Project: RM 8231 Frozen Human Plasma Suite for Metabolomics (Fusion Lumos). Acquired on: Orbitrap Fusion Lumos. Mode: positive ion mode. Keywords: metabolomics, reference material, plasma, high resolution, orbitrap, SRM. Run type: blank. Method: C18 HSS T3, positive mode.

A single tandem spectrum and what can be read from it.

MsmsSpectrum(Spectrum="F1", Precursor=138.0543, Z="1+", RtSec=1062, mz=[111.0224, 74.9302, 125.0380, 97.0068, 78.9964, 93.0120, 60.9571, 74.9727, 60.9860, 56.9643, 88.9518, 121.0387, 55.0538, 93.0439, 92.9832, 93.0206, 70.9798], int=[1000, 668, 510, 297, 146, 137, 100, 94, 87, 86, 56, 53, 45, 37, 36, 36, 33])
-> Ion formula probably C7H8NO2+. Much of the strong signal is not assigned to this ion.
